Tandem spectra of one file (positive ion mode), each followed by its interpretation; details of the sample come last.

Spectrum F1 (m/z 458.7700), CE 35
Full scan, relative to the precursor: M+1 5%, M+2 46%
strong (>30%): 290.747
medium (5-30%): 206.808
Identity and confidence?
Reads as inorganic or metal-containing ion. A better scan would help confirm this. Confidence 0.78. It comes off at 677 s.

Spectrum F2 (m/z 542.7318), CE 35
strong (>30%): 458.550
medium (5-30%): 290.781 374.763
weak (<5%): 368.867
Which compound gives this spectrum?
Reads as inorganic or metal-containing ion. Confidence 0.65. It comes off at 678 s.

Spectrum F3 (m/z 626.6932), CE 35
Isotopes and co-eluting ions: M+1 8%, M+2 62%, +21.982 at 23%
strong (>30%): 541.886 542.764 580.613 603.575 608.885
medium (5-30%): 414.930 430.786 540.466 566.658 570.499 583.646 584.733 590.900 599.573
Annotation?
Reads as inorganic or metal-containing ion. Confidence 0.65. It comes off at 678 s.

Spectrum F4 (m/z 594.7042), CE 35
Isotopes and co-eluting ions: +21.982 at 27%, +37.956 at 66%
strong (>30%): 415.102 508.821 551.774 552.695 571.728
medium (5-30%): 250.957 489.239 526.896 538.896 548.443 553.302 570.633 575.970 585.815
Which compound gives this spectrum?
Reads as inorganic or metal-containing ion. Confidence 0.65. It comes off at 682 s.

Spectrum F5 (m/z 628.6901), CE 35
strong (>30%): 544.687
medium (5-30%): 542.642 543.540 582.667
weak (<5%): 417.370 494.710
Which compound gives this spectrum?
Reads as inorganic or metal-containing ion. Confidence 0.65. It comes off at 685 s.

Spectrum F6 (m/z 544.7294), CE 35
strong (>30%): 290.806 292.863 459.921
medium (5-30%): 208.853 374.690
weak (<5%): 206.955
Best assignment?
Reads as inorganic or metal-containing ion. Confidence 0.65. It comes off at 688 s.

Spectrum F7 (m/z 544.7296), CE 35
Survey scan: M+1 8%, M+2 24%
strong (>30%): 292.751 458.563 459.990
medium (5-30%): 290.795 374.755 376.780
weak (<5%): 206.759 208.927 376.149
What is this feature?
Reads as inorganic or metal-containing ion. Confidence 0.65. It comes off at 691 s.

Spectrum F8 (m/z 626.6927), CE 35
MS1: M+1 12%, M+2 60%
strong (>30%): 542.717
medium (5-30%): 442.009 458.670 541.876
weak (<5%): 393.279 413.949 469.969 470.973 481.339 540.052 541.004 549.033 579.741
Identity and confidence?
Reads as inorganic or metal-containing ion. Confidence 0.65. It comes off at 703 s.

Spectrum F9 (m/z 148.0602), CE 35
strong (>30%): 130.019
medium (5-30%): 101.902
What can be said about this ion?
Ion formula probably C5H10NO4+. A better scan would help confirm this. Much of the strong signal is not assigned to this ion. It comes off at 720 s.

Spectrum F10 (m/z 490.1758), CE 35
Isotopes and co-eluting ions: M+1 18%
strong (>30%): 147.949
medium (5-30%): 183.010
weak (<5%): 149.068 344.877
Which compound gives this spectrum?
Ranked ion formulas (unconfirmed): C20H33N3O7PS+, score 0.15. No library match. It comes off at 721 s.

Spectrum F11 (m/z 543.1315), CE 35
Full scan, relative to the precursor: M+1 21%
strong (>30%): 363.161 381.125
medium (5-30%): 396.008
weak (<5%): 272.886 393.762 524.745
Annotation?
Ranked ion formulas (unconfirmed): C17H28N4O14P+, score 0.22. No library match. It comes off at 724 s.

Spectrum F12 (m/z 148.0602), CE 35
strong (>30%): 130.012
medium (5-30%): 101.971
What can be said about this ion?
Ion formula probably C5H10NO4+. A better scan would help confirm this. Much of the strong signal is not assigned to this ion. It comes off at 727 s.

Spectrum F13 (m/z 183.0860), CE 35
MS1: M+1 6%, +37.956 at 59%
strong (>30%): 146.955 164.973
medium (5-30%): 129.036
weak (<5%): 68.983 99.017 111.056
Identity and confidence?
Ion formula probably C6H15O6+. Much of the strong signal is not assigned to this ion. It comes off at 730 s.

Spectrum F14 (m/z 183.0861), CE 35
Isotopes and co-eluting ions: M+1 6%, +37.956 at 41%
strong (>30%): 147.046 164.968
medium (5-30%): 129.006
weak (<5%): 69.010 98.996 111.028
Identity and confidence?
Ion formula probably C6H15O6+. A better scan would help confirm this. Much of the strong signal is not assigned to this ion. It comes off at 733 s.

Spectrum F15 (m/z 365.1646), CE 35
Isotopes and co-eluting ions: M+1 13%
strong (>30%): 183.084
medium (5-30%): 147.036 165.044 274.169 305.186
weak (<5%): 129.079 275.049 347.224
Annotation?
Ion formula probably C12H29O12+. Another ion of the same compound would help confirm this. Much of the strong signal is not assigned to this ion. It comes off at 733 s.

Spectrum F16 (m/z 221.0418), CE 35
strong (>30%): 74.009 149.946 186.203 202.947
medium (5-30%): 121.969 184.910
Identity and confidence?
Reads as inorganic or metal-containing ion. Confidence 0.65. It comes off at 733 s.

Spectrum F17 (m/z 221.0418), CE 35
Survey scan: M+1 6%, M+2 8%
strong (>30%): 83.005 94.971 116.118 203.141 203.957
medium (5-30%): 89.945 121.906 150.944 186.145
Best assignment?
Ion formula probably C6H14KO6+. Another ion of the same compound would help confirm this. Much of the strong signal is not assigned to this ion. It comes off at 736 s.

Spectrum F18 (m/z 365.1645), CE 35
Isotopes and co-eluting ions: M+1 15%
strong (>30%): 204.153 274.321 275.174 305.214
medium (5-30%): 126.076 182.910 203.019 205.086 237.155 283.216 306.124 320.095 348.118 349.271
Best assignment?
Ion formula probably C12H29O12+. Another ion of the same compound would help confirm this. Much of the strong signal is not assigned to this ion. It comes off at 738 s.

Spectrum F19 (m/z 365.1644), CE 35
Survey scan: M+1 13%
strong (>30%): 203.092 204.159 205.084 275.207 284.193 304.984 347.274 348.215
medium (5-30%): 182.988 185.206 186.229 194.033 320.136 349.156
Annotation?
Ion formula probably C12H29O12+. Another ion of the same compound would help confirm this. Much of the strong signal is not assigned to this ion. It comes off at 741 s.

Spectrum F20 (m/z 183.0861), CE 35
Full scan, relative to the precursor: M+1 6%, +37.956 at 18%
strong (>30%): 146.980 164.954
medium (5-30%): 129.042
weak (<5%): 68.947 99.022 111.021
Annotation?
Ion formula probably C6H15O6+. Much of the strong signal is not assigned to this ion. It comes off at 759 s.

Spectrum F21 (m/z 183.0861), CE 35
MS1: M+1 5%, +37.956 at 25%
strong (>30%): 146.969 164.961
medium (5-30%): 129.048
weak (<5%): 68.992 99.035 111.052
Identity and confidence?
Ion formula probably C6H15O6+. Much of the strong signal is not assigned to this ion. It comes off at 761 s.

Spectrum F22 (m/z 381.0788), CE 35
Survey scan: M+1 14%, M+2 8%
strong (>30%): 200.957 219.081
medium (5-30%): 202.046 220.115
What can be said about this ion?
Ranked ion formulas (unconfirmed): C13H23N2O5P2S+, score 0.26. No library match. It comes off at 797 s.

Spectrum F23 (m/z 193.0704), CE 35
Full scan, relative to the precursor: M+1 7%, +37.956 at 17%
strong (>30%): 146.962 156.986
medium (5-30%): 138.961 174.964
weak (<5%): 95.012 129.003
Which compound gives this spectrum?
Ion formula probably C7H13O6+. Much of the strong signal is not assigned to this ion. It comes off at 810 s.

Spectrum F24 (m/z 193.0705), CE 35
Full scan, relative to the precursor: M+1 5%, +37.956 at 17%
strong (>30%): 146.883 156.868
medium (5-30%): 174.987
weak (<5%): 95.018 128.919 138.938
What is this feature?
Ion formula probably C7H13O6+. A better scan would help confirm this. Much of the strong signal is not assigned to this ion. It comes off at 814 s.

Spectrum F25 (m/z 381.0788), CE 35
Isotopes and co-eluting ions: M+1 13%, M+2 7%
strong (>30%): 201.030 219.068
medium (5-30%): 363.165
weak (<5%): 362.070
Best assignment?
Formula: undetermined. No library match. It comes off at 816 s.

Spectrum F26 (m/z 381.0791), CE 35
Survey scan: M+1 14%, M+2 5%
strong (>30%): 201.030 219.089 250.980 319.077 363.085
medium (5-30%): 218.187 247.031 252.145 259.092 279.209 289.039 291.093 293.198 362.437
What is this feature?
Ranked ion formulas (unconfirmed): C13H23N2O5P2S+, score 0.32. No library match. It comes off at 850 s.

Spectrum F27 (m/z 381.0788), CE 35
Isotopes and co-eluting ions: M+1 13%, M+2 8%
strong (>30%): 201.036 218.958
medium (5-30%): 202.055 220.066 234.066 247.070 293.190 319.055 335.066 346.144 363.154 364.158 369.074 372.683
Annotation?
Ranked ion formulas (unconfirmed): C13H21N2O7S2+, score 0.29. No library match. It comes off at 872 s.

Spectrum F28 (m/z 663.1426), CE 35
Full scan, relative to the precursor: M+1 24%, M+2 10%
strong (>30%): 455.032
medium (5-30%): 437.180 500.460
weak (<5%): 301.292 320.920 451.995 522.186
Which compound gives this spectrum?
Ranked ion formulas (unconfirmed): C25H32N2O17P+, score 0.14. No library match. It comes off at 919 s.

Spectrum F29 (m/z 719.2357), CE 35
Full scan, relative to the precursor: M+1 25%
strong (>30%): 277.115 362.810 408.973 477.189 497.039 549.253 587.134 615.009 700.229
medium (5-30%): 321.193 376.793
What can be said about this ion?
Ranked ion formulas (unconfirmed): C26H43N2O21+, score 0.63. Assuming C26H43N2O21+: fragment formulas: 587.134 C23H27N2O16+, 497.039 C11H17N2O20+, 477.189 C23H29N2O9+, 408.973 C8H9O19+. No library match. It comes off at 1055 s.

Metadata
Listed for the study as a whole: Petroselinum crispum, blank sample
Mass spectrometer: LTQ-FT (Thermo Fisher Scientific)
This injection: organism: Petroselinum crispum; treatment: cultivation shelf grown; cultivar: Paramount; tissue: shoot
Study: LC-MS analysis of parsley
Accession: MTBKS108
